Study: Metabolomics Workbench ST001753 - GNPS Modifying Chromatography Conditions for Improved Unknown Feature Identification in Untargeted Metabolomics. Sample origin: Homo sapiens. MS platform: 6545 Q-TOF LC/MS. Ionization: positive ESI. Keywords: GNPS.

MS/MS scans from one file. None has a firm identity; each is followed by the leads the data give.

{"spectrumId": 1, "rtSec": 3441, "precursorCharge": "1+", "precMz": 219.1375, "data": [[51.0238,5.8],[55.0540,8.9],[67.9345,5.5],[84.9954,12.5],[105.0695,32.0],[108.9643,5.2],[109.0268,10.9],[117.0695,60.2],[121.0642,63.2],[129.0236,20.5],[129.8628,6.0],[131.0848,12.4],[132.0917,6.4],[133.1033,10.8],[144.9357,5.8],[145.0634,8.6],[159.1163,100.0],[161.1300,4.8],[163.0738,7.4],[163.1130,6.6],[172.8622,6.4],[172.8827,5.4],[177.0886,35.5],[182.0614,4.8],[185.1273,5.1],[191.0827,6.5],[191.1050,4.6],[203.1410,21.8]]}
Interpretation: Mass differences fit C2H4O2 to 159.1163. Best ion formula, uncertain: C14H19O2+. The call may need more than this one scan.

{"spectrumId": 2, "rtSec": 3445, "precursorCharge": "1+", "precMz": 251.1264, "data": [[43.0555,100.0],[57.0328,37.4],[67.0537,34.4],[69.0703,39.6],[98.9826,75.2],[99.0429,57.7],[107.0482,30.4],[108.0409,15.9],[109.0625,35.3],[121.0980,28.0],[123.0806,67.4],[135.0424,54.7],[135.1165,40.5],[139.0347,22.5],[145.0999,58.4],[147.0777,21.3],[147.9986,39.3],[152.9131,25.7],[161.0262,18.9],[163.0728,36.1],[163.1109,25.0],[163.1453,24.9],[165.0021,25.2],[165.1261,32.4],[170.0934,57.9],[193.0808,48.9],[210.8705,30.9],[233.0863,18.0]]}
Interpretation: Mass differences fit C3H2O3 to 165.1261. Best ion formula, uncertain: C14H19O4+. The call may need more than this one scan.

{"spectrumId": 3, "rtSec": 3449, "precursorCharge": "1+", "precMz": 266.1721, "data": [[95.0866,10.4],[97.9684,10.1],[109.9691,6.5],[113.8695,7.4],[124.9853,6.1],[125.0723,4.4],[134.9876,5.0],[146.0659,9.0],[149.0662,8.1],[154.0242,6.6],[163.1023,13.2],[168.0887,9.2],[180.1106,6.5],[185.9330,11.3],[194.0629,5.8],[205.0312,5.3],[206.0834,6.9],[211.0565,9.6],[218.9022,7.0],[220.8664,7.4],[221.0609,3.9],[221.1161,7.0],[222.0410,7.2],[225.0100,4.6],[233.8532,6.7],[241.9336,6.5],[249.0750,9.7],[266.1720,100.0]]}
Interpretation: Best ion formula, uncertain: C13H25NNaO3+. This ion alone may not settle the call.

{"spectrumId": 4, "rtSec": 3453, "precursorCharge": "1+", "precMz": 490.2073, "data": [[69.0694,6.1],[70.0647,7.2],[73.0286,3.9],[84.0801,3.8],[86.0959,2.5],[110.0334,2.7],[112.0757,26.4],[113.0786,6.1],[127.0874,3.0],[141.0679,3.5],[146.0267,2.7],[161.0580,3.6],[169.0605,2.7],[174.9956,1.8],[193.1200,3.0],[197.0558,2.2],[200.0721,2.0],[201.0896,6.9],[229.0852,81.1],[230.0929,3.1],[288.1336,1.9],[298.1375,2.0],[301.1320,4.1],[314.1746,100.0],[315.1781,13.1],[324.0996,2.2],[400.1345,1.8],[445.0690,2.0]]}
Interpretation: Mass differences fit C6H8O6 to 314.1746. C25H32NO9+; most likely C25H31NO9 as [M+H]+. No structure assigned.
Chance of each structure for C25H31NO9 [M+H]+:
COc1cc(C=CC=CC=CC(=O)N2CCCCC2)ccc1OC1OC(C(=O)O)C(O)C(O)C1O (in silico) (15%)
none of these (85%)

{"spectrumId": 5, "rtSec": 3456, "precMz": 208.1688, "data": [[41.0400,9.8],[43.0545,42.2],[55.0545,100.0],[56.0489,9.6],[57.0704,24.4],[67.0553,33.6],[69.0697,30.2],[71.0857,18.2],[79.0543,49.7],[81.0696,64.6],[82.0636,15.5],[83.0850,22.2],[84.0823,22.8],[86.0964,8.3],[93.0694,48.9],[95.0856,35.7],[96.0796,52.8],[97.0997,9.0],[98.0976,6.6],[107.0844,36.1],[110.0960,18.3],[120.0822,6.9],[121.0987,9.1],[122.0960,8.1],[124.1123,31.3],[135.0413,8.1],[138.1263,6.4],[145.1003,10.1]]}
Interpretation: Best ion formula, uncertain: C13H22NO+. The call may need more than this one scan.

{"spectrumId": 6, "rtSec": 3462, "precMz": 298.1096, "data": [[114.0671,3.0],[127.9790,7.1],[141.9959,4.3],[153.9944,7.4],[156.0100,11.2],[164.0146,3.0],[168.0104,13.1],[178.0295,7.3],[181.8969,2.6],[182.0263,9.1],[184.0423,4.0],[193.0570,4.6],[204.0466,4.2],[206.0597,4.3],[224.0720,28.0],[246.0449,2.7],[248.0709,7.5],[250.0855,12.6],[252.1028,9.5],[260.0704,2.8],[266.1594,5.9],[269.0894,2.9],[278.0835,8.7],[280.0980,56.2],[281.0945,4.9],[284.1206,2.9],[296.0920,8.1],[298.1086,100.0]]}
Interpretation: Mass differences fit H2O to 280.0980, CH2O2 to 252.1028. Formula: undetermined. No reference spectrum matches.

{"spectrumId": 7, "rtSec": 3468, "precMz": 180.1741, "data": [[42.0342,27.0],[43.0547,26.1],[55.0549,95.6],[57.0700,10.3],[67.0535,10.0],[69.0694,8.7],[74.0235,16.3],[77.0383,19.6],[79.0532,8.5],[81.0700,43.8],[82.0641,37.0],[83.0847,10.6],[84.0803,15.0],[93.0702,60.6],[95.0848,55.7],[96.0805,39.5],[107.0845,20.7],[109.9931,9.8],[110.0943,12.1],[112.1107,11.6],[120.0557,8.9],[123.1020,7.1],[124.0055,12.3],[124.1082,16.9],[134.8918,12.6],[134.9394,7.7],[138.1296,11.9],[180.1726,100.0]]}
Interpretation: Mass differences fit C5H8 to 112.1107. Low-mass fragments fit 95.0848 C7H11+, 93.0702 C7H9+, 55.0549 C4H7+. Tentative formulas, best first: C12H22N+ (score 0.62, explains 68%). Top candidate: [M+H]+ of C12H21N. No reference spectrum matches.

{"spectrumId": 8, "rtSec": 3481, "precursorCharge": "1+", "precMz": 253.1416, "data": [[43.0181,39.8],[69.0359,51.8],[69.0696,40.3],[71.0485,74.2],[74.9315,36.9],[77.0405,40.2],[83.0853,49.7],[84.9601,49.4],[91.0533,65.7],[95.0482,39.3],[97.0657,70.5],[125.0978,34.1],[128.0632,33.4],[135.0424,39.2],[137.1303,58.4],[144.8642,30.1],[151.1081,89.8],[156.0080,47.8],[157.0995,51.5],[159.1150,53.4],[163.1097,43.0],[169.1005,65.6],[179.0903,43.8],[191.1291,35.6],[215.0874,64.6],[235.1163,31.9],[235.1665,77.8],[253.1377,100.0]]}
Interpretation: Low-mass fragments fit 91.0533 C7H7+, 83.0853 C6H11+, 69.0696 C5H9+. Often a marker: 91.0533 (benzyl or tropylium); isomers are possible. Formula: undetermined. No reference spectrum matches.

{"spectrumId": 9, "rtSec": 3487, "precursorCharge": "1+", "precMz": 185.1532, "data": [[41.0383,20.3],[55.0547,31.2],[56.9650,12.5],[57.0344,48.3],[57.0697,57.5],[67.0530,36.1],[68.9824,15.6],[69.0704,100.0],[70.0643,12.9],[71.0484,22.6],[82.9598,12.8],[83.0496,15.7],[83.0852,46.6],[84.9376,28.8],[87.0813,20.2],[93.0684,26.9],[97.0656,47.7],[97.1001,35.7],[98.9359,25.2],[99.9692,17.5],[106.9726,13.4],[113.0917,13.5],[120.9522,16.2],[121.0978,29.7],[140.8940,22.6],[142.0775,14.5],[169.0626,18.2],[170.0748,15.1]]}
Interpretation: Low-mass fragments fit 83.0852 C6H11+, 69.0704 C5H9+, 57.0697 C4H9+. Formula: undetermined. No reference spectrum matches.

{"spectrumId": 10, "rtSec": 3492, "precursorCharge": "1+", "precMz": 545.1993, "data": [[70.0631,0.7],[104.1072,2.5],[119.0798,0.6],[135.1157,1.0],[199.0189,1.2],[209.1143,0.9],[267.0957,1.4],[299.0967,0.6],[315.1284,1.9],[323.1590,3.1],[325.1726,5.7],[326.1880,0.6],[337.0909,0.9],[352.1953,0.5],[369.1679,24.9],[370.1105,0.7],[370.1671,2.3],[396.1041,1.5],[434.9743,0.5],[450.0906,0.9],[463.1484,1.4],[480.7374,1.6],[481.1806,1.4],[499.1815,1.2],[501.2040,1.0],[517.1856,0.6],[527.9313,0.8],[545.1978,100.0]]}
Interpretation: Mass differences fit C6H8O6 to 369.1679. Best ion formula, uncertain: C26H34NaO11+. This ion alone may not settle the call.

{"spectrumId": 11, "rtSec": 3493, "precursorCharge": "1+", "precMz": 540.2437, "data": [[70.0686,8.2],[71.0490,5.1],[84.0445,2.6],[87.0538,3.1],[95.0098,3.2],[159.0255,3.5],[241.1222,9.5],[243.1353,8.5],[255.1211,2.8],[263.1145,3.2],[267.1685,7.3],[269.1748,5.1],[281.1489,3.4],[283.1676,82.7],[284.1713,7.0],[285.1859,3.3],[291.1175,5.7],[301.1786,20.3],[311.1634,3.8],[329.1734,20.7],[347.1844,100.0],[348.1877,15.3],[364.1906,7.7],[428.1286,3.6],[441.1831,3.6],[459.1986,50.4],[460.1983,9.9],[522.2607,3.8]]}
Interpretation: Best ion formula, uncertain: C26H38NO11+.

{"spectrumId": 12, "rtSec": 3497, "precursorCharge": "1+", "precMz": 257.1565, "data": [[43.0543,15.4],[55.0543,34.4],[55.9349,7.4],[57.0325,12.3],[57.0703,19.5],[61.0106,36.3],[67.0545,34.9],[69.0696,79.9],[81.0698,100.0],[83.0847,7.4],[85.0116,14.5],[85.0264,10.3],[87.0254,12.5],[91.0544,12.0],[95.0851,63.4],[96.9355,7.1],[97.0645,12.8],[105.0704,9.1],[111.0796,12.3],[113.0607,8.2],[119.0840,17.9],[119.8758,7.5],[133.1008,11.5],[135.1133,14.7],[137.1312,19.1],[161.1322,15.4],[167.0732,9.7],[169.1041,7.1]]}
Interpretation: Main product ions: 95.0851 C7H11+, 81.0698 C6H9+, 69.0696 C5H9+, 67.0545 C5H7+, 61.0106 C2H5S+, 55.0543 C4H7+. Best ion formula, uncertain: C14H25O2S+.

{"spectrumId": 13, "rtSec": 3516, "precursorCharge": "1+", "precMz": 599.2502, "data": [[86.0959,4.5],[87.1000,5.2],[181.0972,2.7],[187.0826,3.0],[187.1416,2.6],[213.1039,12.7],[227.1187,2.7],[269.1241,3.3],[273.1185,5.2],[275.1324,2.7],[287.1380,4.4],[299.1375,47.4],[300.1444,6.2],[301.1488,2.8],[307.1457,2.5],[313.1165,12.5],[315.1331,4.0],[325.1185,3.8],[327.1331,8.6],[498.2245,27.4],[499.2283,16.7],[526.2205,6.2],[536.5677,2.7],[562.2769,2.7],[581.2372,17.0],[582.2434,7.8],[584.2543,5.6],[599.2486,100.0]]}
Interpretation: Mass differences fit H2O to 581.2372. Peaks explained: 581.2372 C33H33N4O6+, 327.1331 C18H19N2O4+, 313.1165 C17H17N2O4+, 299.1375 C17H19N2O3+. C33H35N4O7+; most likely C33H34N4O7 as [M+H]+. No structure assigned. Likely class: Tetrapyrroles and derivatives.

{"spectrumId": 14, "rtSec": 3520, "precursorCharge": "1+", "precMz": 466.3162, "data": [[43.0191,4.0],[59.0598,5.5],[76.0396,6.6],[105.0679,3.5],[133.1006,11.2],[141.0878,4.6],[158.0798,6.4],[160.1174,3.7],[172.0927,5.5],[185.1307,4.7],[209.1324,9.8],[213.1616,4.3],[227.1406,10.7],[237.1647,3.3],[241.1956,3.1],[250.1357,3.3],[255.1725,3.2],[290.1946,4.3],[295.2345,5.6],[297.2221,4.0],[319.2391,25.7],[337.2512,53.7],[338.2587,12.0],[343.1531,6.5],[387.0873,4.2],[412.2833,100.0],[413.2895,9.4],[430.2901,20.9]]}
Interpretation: Mass differences fit 3 H2O to 412.2833. Assigned ions: 412.2833 C26H38NO3+, 337.2512 C24H33O+, 290.1946 C14H28NO5+, 209.1324 C16H17+, 133.1006 C10H13+, 76.0396 C2H6NO2+. Tentatively glycocholic acid, CC(CCC(=O)NCC(=O)O)C1CCC2C3C(O)CC4CC(O)CCC4(C)C3CC(O)C12C (C26H43NO6, [M+H]+).
Chance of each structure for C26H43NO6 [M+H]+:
glycocholic acid, CC(CCC(=O)NCC(=O)O)C1CCC2C3C(O)CC4CC(O)CCC4(C)C3CC(O)C12C (69%)
CC(CCC(=O)NCC(=O)O)C1CCC2C3(O)CCC4CC(O)CCC4(C)C3CC(O)C12C (6%)
none of these (25%)

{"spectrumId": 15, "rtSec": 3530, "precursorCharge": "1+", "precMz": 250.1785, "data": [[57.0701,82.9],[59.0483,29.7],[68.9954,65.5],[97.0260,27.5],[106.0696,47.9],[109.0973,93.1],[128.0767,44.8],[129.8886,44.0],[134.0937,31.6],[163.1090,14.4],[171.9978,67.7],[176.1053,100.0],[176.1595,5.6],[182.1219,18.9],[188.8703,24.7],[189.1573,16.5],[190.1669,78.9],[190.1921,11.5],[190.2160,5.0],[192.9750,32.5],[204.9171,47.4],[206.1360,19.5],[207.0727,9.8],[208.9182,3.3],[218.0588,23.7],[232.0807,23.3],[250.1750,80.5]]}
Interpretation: Low-mass fragments fit 59.0483 C3H7O+, 57.0701 C4H9+. Formula: undetermined. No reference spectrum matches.

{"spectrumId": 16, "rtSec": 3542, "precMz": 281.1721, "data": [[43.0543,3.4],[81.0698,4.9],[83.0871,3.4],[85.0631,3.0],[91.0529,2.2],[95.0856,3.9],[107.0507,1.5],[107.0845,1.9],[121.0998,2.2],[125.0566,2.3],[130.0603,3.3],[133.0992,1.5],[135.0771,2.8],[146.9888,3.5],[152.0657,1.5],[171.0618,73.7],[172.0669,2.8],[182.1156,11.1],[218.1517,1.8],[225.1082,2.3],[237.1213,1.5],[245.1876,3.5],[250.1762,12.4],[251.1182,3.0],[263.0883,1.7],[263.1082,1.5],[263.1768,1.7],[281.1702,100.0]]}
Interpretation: Fragment formulas: 171.0618 C6H12NaO4+, 95.0856 C7H11+, 81.0698 C6H9+, 43.0543 C3H7+. Best ion formula, uncertain: C14H26NaO4+.
Chance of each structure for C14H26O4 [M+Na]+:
Tetradecanedioic acid, O=C(O)CCCCCCCCCCCCC(=O)O (7%)
CC(CCC1CC1C)OC1OC(C)C(O)CC1O (4%)
none of these (89%)

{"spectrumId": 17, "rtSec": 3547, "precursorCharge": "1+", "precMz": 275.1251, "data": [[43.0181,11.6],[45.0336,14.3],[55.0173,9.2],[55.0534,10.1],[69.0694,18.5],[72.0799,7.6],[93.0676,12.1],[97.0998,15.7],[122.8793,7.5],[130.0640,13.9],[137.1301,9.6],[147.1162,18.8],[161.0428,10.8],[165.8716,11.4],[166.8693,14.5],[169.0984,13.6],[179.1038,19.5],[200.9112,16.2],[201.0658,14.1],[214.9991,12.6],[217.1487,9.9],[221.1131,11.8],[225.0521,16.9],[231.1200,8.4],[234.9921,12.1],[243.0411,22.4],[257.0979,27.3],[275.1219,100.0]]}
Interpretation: Low-mass fragments fit 147.1162 C11H15+, 69.0694 C5H9+, 45.0336 C2H5O+. Formula: undetermined. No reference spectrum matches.

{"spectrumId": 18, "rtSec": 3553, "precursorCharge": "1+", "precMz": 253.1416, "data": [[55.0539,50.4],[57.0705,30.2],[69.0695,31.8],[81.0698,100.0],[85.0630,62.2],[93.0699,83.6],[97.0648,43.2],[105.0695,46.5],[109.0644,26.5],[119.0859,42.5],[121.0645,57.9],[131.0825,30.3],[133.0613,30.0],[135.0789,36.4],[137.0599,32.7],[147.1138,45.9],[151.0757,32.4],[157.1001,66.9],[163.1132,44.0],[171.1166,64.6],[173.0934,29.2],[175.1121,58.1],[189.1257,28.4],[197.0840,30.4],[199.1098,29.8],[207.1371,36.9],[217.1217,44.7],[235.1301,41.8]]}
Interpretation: Mass differences fit H2O to 235.1301, 3 H2O to 199.1098, CH2O2 + H2O to 189.1257. Low-mass fragments fit 121.0645 C8H9O+, 93.0699 C7H9+, 81.0698 C6H9+. Tentative formulas, best first: C12H22NaO4+ (score 0.10, explains 71%). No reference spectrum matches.

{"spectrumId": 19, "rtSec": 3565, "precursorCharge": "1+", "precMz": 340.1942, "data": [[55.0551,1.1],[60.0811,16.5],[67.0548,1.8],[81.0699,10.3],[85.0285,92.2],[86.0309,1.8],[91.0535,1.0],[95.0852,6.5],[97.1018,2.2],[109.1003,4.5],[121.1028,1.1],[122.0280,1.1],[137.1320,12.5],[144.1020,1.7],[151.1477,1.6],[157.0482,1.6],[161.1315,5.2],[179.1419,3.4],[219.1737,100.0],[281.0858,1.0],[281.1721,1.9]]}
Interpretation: C18H30NO3S+; most likely C18H29NO3S as [M+H]+. No structure assigned.
Chance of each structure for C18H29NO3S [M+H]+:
CC(C)(C)c1cc(CNC(CS)C(=O)O)cc(C(C)(C)C)c1O (in silico) (9%)
CC(C)(C)c1cc(CSCC(N)C(=O)O)cc(C(C)(C)C)c1O (in silico) (7%)
none of these (84%)
